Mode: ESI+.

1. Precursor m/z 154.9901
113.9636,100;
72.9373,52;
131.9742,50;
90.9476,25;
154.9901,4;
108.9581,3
Likely inorganic or metal-containing ion. Confidence 0.80. Observed at 6.5 min.

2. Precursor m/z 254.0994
172.0967,100 C8H14NO3+ (loss of C2H3NaO2);
87.0441,58 C4H7O2+;
254.0991,15 precursor;
186.1123,8 C9H16NO3+ (loss of CHNaO2);
101.0594,8 C5H9O2+;
82.9448,7;
194.0793,5 C8H13NNaO3+ (loss of C2H4O2);
173.0998,3
Tentatively 2-[acetyl(2-acetyloxyethyl)amino]ethyl acetate, CC(=O)OCCN(CCOC(C)=O)C(C)=O (C10H17NO5, [M+Na]+). Likely class: Carboxylic acids and derivatives. Confidence 0.65. Observed at 6.5 min.
Structure candidates for C10H17NO5 [M+Na]+, most likely first: 2-[acetyl(2-acetyloxyethyl)amino]ethyl acetate, CC(=O)OCCN(CCOC(C)=O)C(C)=O, p=0.65; other, p=0.35

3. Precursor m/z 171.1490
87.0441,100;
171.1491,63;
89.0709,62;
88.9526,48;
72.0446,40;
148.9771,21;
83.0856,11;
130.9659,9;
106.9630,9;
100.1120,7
Likely formula C9H18N2O ([M+H]+, ion C9H19N2O+). Observed at 6.5 min.

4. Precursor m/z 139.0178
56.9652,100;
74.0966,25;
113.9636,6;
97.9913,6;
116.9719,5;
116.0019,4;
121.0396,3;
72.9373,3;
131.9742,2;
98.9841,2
Likely inorganic or metal-containing ion. Confidence 0.80. Observed at 6.6 min.

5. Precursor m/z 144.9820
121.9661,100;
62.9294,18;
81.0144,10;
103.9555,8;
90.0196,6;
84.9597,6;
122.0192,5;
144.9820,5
Likely inorganic or metal-containing ion. Confidence 0.80. Observed at 6.6 min.

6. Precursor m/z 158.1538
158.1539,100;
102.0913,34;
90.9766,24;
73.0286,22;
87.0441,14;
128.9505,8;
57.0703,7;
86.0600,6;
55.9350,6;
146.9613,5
Tentative composition C9H20NO+. Observed at 6.6 min.

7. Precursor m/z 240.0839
172.0968,100 C8H14NO3+ (loss of CHNaO2);
87.0441,85 C4H7O2+;
158.0813,26 C7H12NO3+ (loss of C2H3NaO2);
240.0839,16 precursor;
73.0288,7 C3H5O2+;
86.0603,3;
89.0599,3;
57.0704,3;
133.0859,2
Tentative composition C9H15NNaO5+. This ion alone may not settle the call. Confidence 0.63. Observed at 6.6 min.

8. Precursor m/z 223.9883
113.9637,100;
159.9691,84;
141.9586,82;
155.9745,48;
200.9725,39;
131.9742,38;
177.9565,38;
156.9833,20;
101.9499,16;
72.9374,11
Likely inorganic or metal-containing ion. Confidence 0.80. Observed at 6.6 min.

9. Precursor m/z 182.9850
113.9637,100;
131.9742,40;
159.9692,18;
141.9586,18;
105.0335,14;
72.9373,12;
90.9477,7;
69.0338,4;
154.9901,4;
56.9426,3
Likely inorganic or metal-containing ion. Confidence 0.80. Observed at 6.7 min.

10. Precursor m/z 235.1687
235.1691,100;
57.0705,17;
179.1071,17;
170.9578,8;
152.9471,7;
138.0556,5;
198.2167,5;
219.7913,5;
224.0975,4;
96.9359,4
Ion formula C15H23O2+; adduct and structure open. A better scan would help confirm this. Observed at 6.7 min.

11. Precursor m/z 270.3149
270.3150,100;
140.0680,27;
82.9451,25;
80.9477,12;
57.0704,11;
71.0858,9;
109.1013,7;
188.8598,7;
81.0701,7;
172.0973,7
Tentative composition C18H40N+. This spectrum alone may not be enough to confirm it. Observed at 6.7 min.

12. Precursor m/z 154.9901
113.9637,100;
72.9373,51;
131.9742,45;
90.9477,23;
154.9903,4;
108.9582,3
Likely inorganic or metal-containing ion. Confidence 0.80. Observed at 6.7 min.

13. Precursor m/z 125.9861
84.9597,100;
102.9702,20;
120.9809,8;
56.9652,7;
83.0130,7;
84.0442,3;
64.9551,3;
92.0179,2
Likely calcium adduct ion: CaC3H4NO2+. Confidence 0.65. Observed at 6.7 min.

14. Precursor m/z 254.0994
172.0968,100 C8H14NO3+ (loss of C2H3NaO2);
87.0441,60 C4H7O2+;
254.0995,15 precursor;
186.1127,10 C9H16NO3+ (loss of CHNaO2);
194.0790,8 C8H13NNaO3+ (loss of C2H4O2);
101.0597,7 C5H9O2+;
173.1000,6;
82.9450,5
Tentatively 2-[acetyl(2-acetyloxyethyl)amino]ethyl acetate, CC(=O)OCCN(CCOC(C)=O)C(C)=O (C10H17NO5, [M+Na]+). Likely class: Carboxylic acids and derivatives. Confidence 0.65. Observed at 6.7 min.
Structure candidates for C10H17NO5 [M+Na]+, most likely first: 2-[acetyl(2-acetyloxyethyl)amino]ethyl acetate, CC(=O)OCCN(CCOC(C)=O)C(C)=O, p=0.65; other, p=0.35

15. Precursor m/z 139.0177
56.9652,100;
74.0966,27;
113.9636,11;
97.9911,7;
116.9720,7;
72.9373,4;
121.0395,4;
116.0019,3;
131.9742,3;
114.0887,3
Likely inorganic or metal-containing ion. Confidence 0.80. Observed at 6.7 min.

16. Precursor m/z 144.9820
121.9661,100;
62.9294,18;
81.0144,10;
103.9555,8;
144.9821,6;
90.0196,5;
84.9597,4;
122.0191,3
Likely inorganic or metal-containing ion. Confidence 0.80. Observed at 6.7 min.

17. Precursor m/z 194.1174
194.1174,100 precursor;
135.0440,55 C8H7O2+ (loss of C3H9N);
58.0655,18 C3H8N+;
136.0475,3;
107.0491,3 C7H7O+ (loss of C4H9NO);
116.9679,2;
111.9683,2
Tentatively (4-carboxyphenyl)methyl-trimethylazanium, C[N+](C)(C)Cc1ccc(C(=O)O)cc1 (C11H16NO2, [M]+). Confidence 0.58. Observed at 6.7 min.
Structure candidates for C11H16NO2 [M]+, most likely first: (4-carboxyphenyl)methyl-trimethylazanium, C[N+](C)(C)Cc1ccc(C(=O)O)cc1, p=0.58; (3-carboxyphenyl)methyl-trimethylazanium, C[N+](C)(C)Cc1cccc(C(=O)O)c1, p=0.06; other, p=0.36

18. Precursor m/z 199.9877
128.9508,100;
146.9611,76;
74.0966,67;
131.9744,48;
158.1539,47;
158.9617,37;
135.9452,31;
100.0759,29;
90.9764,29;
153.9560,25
Likely inorganic or metal-containing ion. Confidence 0.80. Observed at 6.7 min.

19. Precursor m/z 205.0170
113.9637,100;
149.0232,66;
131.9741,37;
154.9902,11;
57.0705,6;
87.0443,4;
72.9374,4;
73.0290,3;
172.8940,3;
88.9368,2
Likely inorganic or metal-containing ion. Confidence 0.80. Observed at 6.8 min.

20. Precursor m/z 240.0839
172.0967,100 C8H14NO3+ (loss of CHNaO2);
87.0441,72 C4H7O2+;
158.0811,27 C7H12NO3+ (loss of C2H3NaO2);
240.0849,13 precursor;
173.1009,6;
73.0285,6 C3H5O2+;
86.0601,3;
89.0597,2;
180.0636,2
Tentative composition C9H15NNaO5+. This ion alone may not settle the call. Confidence 0.87. Observed at 6.8 min.

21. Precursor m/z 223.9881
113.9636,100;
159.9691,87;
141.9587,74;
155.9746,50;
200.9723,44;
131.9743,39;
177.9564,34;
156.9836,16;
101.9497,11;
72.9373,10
Likely inorganic or metal-containing ion. Confidence 0.80. Observed at 6.8 min.

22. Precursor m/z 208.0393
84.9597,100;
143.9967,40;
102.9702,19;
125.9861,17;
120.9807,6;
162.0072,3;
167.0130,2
Likely calcium adduct ion: CaC7H10N3O2+. Confidence 0.80. Observed at 6.8 min.

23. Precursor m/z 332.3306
332.3309,100 precursor;
91.0542,49 C7H7+;
240.2686,29 C16H34N+ (loss of C7H8);
149.0599,22;
58.0656,15 C3H8N+;
128.9534,9;
241.2699,3;
220.8565,3;
80.9477,2;
57.0703,2
Likely Benzyl-dimethyl-tetradecylammonium, CCCCCCCCCCCCCC[N+](C)(C)Cc1ccccc1 or a close isomer (C23H42N, [M]+). Likely class: Benzene and substituted derivatives. Confidence 0.75. Observed at 6.8 min.
Structure candidates for C23H42N [M]+, most likely first: Benzyl-dimethyl-tetradecylammonium, CCCCCCCCCCCCCC[N+](C)(C)Cc1ccccc1, p=0.75; other, p=0.25

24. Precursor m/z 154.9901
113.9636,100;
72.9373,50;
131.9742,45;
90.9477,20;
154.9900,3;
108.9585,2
Likely inorganic or metal-containing ion. Confidence 0.80. Observed at 6.9 min.

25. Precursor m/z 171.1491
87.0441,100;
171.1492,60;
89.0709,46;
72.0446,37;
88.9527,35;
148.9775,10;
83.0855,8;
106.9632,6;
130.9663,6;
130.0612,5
Likely formula C9H18N2O ([M+H]+, ion C9H19N2O+). Some main peaks are unassigned, so the spectrum may be mixed. Observed at 6.9 min.

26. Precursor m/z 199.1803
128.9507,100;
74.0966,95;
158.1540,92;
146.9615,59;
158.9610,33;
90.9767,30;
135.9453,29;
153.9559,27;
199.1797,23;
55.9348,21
Tentative composition C11H23N2O+. Some main peaks are unassigned, so the spectrum may be mixed. Observed at 6.9 min.

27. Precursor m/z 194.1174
194.1174,100 precursor;
135.0439,53 C8H7O2+ (loss of C3H9N);
58.0655,15 C3H8N+;
136.0472,3;
107.0490,3 C7H7O+ (loss of C4H9NO);
116.9678,2;
111.9683,1
Tentatively (4-carboxyphenyl)methyl-trimethylazanium, C[N+](C)(C)Cc1ccc(C(=O)O)cc1 (C11H16NO2, [M]+). Confidence 0.58. Observed at 6.9 min.
Structure candidates for C11H16NO2 [M]+, most likely first: (4-carboxyphenyl)methyl-trimethylazanium, C[N+](C)(C)Cc1ccc(C(=O)O)cc1, p=0.58; (3-carboxyphenyl)methyl-trimethylazanium, C[N+](C)(C)Cc1cccc(C(=O)O)c1, p=0.06; other, p=0.36

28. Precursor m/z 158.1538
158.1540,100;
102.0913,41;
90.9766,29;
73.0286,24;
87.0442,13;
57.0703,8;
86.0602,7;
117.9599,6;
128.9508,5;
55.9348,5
Tentative composition C9H20NO+. Observed at 6.9 min.

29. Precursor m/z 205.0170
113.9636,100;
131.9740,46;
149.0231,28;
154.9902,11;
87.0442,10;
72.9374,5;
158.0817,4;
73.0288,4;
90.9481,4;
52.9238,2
Likely inorganic or metal-containing ion. Confidence 0.80. Observed at 6.9 min.

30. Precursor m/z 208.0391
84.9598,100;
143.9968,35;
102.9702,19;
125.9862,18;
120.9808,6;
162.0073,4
Likely calcium adduct ion: CaC7H10N3O2+. Confidence 0.80. Observed at 7.0 min.

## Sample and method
Acquired on: Q Exactive
Run type: blank
Dataset: SEED - Fpr1
MassIVE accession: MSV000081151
